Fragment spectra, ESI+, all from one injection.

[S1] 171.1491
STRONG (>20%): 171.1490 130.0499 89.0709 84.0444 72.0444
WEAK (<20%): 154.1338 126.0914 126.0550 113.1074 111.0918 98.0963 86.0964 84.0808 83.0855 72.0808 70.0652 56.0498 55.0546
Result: Best ion formula, uncertain: C9H19N2O+. Observed at 5.4 min.
Peak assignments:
- 171.1490: C9H19N2O+ (precursor)
- 113.1074: C6H13N2+ (C3H6O lost)
- 89.0709: C3H9N2O+ (C6H10 lost)
- 86.0964: C5H12N+ (C4H7NO lost)
- 84.0444: C4H6NO+ (C5H13N lost)
- 83.0855: C6H11+ (C3H8N2O lost)
- 72.0808: C4H10N+ (C5H9NO lost)
- 72.0444: C3H6NO+ (C6H13N lost)
- 70.0652: C4H8N+
- 56.0498: C3H6N+
- 55.0546: C4H7+

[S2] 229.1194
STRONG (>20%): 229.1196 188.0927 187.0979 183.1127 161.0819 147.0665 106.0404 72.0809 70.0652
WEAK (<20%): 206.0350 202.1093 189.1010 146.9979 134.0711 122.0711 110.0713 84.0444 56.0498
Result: Losses from the precursor: HCN to 202.1093. Candidate ion formulas, none certain: C11H13N6+ (82% of fragment height). Under C11H13N6+: fragment formulas: 202.1093 C10H12N5+, 188.0927 C9H10N5+, 187.0979 C10H11N4+, 161.0819 C8H9N4+, 147.0665 C7H7N4+, 134.0711 C7H8N3+, 122.0711 C6H8N3+, 110.0713 C5H8N3+, 106.0404 C5H4N3+, 70.0652 C4H8N+, 56.0498 C3H6N+. Observed at 5.4 min.

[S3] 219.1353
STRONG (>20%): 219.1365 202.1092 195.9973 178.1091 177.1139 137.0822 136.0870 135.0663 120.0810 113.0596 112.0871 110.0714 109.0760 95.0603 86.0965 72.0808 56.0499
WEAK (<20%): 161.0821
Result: Best ion formula, uncertain: C10H15N6+. Observed at 5.3 min.
Peak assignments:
- 219.1365: C10H15N6+ (precursor)
- 202.1092: C10H12N5+ (NH3 lost)
- 178.1091: C8H12N5+ (C2H3N lost)
- 161.0821: C8H9N4+ (C2H6N2 lost)
- 137.0822: C6H9N4+ (C4H6N2 lost)
- 136.0870: C7H10N3+ (C3H5N3 lost)
- 135.0663: C6H7N4+ (C4H8N2 lost)
- 112.0871: C5H10N3+
- 110.0714: C5H8N3+
- 109.0760: C6H9N2+
- 95.0603: C5H7N2+
- 86.0965: C5H12N+
- 72.0808: C4H10N+
- 56.0499: C3H6N+

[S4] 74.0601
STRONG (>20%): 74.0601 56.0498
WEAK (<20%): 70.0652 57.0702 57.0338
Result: [M+H]+ of C3H7NO; best candidate, uncertain: Aminoacetone, CC(=O)CN. Observed at 5.4 min.
Possible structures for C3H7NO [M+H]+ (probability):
- Aminoacetone, CC(=O)CN 52%
- not listed 48%
Peak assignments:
- 74.0601: C3H8NO+ (precursor)
- 57.0338: C3H5O+ (NH3 lost)
- 56.0498: C3H6N+ (H2O lost)

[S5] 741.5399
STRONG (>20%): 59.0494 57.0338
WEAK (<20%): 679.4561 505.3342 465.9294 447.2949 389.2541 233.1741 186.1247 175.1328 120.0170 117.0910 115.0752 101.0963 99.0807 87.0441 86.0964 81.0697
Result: By mass alone: 117.0910 C6H13O2+, 115.0752 C6H11O2+, 99.0807 C6H11O+, 87.0441 C4H7O2+, 59.0494 C3H7O+, 57.0338 C3H5O+. Candidate ion formulas, none certain: C44H73N2O7+ (84% of fragment height). Observed at 5.2 min.

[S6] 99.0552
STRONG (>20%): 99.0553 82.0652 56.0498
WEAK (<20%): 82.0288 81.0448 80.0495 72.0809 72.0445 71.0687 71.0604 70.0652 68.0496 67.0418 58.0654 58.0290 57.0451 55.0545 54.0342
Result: The ion is C4H7N2O+. Observed at 5.3 min.
Peak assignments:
- 99.0553: C4H7N2O+ (precursor)
- 82.0288: C4H4NO+ (NH3 lost)
- 81.0448: C4H5N2+ (H2O lost)
- 72.0445: C3H6NO+ (HCN lost)
- 71.0604: C3H7N2+ (CO lost)
- 58.0290: C2H4NO+ (C2H3N lost)
- 57.0451: C2H5N2+ (C2H2O lost)
- 56.0498: C3H6N+ (HNCO lost)
- 54.0342: C3H4N+ (CH3NO lost)

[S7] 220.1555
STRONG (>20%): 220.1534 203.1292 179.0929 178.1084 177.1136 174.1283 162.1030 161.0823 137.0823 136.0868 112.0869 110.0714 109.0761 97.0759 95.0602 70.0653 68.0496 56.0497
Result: Losses from the precursor: NH3 to 203.1292, C3H6 to 178.1084, C3H9N to 161.0823. By mass alone: 161.0823 C8H9N4+, 137.0823 C6H9N4+, 136.0868 C7H10N3+, 112.0869 C5H10N3+, 110.0714 C5H8N3+, 109.0761 C6H9N2+, 97.0759 C5H9N2+, 95.0602 C5H7N2+, 70.0653 C4H8N+, 56.0497 C3H6N+. Often a marker: 110.0714 (histidine immonium), 70.0653 (proline immonium); isomers are possible. Observed at 5.4 min.

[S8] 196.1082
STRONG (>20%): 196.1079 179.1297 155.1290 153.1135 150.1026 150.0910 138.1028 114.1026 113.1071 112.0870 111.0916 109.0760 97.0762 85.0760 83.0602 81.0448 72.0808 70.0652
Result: [M+H]+ of C9H13N3O2; best candidate, uncertain: 1-(1H-imidazol-5-ylmethyl)pyrrolidine-2-carboxylic acid, O=C(O)C1CCCN1Cc1cnc[nH]1. Observed at 5.4 min.
Possible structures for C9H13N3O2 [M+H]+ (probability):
- 1-(1H-imidazol-5-ylmethyl)pyrrolidine-2-carboxylic acid, O=C(O)C1CCCN1Cc1cnc[nH]1 57%
- 3-(1H-imidazol-5-yl)-2-(prop-2-enylamino)propanoic acid, C=CCNC(Cc1cnc[nH]1)C(=O)O 5%
- not listed 38%
Peak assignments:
- 196.1079: C9H14N3O2+ (precursor)
- 150.1026: C8H12N3+ (CH2O2 lost)
- 138.1028: C7H12N3+ (C2H2O2 lost)
- 114.1026: C5H12N3+ (C4H2O2 lost)
- 113.1071: C6H13N2+ (C3HNO2 lost)
- 112.0870: C5H10N3+ (C4H4O2 lost)
- 111.0916: C6H11N2+ (C3H3NO2 lost)
- 109.0760: C6H9N2+ (C3H5NO2 lost)
- 97.0762: C5H9N2+ (C4H5NO2 lost)
- 85.0760: C4H9N2+
- 83.0602: C4H7N2+
- 81.0448: C4H5N2+
- 72.0808: C4H10N+
- 70.0652: C4H8N+

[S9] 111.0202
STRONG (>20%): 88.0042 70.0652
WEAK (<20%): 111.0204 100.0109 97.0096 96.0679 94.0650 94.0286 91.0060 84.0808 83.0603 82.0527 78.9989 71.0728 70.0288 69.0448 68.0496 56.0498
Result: Not annotated. Observed at 5.5 min.

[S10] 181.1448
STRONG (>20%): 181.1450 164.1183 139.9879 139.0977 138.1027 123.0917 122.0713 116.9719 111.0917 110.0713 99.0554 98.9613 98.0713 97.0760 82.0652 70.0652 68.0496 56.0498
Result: Best ion formula, uncertain: C9H17N4+. Observed at 5.3 min.
Peak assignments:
- 181.1450: C9H17N4+ (precursor)
- 164.1183: C9H14N3+ (NH3 lost)
- 139.0977: C6H11N4+ (C3H6 lost)
- 138.1027: C7H12N3+ (C2H5N lost)
- 123.0917: C7H11N2+ (C2H6N2 lost)
- 122.0713: C6H8N3+ (C3H9N lost)
- 111.0917: C6H11N2+ (C3H6N2 lost)
- 110.0713: C5H8N3+ (C4H9N lost)
- 98.0713: C4H8N3+ (C5H9N lost)
- 97.0760: C5H9N2+ (C4H8N2 lost)
- 82.0652: C5H8N+ (C4H9N3 lost)
- 70.0652: C4H8N+
- 68.0496: C4H6N+
- 56.0498: C3H6N+

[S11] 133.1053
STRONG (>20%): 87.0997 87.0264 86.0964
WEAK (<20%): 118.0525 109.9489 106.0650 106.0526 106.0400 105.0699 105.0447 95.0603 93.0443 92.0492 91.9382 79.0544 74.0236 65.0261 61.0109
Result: Losses from the precursor: CH2O2 to 87.0997. Observed at 5.4 min.

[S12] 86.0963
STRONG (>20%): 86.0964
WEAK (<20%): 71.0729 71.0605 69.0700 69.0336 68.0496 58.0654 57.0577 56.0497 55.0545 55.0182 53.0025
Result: C5H12N+; most likely C5H11N as [M+H]+. No structure assigned. Observed at 5.4 min.
Peak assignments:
- 86.0964: C5H12N+ (precursor)
- 69.0700: C5H9+ (NH3 lost)
- 58.0654: C3H8N+ (C2H4 lost)
- 56.0497: C3H6N+ (C2H6 lost)
- 55.0545: C4H7+ (CH5N lost)

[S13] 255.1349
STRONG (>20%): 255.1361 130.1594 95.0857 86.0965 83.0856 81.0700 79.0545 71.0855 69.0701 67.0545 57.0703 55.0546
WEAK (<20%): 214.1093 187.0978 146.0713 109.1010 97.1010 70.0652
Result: Best ion formula, uncertain: C13H15N6+. This ion alone may not settle the call. Observed at 5.4 min.
Peak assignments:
- 255.1361: C13H15N6+ (precursor)
- 214.1093: C11H12N5+ (C2H3N lost)
- 187.0978: C10H11N4+ (C3H4N2 lost)
- 146.0713: C8H8N3+
- 95.0857: C7H11+
- 83.0856: C6H11+
- 81.0700: C6H9+
- 79.0545: C6H7+
- 71.0855: C5H11+
- 70.0652: C4H8N+
- 69.0701: C5H9+
- 67.0545: C5H7+
- 57.0703: C4H9+
- 55.0546: C4H7+

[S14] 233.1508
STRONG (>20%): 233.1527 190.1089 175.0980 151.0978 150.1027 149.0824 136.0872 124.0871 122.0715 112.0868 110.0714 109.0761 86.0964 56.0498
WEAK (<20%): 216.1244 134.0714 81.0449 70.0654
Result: Losses from the precursor: NH3 to 216.1244. Candidate ion formulas, none certain: C11H17N6+ (96% of fragment height). Under C11H17N6+: fragments: 216.1244 C11H14N5+, 190.1089 C9H12N5+, 175.0980 C9H11N4+, 151.0978 C7H11N4+, 150.1027 C8H12N3+, 149.0824 C7H9N4+, 136.0872 C7H10N3+, 134.0714 C7H8N3+, 124.0871 C6H10N3+, 122.0715 C6H8N3+, 112.0868 C5H10N3+, 110.0714 C5H8N3+, 109.0761 C6H9N2+, 86.0964 C5H12N+, 81.0449 C4H5N2+, 70.0654 C4H8N+, 56.0498 C3H6N+. Observed at 5.3 min.

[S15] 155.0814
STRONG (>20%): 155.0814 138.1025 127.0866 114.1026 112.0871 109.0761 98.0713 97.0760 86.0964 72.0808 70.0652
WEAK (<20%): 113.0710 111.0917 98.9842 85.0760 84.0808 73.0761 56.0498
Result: C7H11N2O2+; most likely C7H10N2O2 as [M+H]+. No structure assigned. Observed at 5.3 min.
Possible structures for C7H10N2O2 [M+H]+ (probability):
- Cyclo-prolylglycine, O=C1NCC(=O)N2CCCC12 28%
- 1,4,5,6,7,8-hexahydro-[1,2]oxazolo[3,4-c]azepin-3-one, O=c1o[nH]c2c1CCCNC2 8%
- 4-methyl-2-(oxomethylidene)piperazine-1-carbaldehyde, CN1CCN(C=O)C(=C=O)C1 4%
- not listed 60%
Peak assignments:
- 155.0814: C7H11N2O2+ (precursor)
- 127.0866: C6H11N2O+ (CO lost)
- 113.0710: C5H9N2O+ (C2H2O lost)
- 111.0917: C6H11N2+ (CO2 lost)
- 109.0761: C6H9N2+ (CH2O2 lost)
- 97.0760: C5H9N2+ (C2H2O2 lost)
- 85.0760: C4H9N2+ (C3H2O2 lost)
- 84.0808: C5H10N+ (C2HNO2 lost)
- 73.0761: C3H9N2+ (C4H2O2 lost)
- 72.0808: C4H10N+ (C3HNO2 lost)
- 70.0652: C4H8N+ (C3H3NO2 lost)
- 56.0498: C3H6N+ (C4H5NO2 lost)

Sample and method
Source: Mus musculus
Mass spectrometer: Q Exactive
Sample: material: small intestine tissue; time: 12 days post infection; distance from anus: 50 cm; health: healthy; setting: duodenum; method: C8 reverse phase, positive mode, Q Exactive ddMS2; treatment: uninfected control
Title: Mice GIMap Small-Intestine Positive
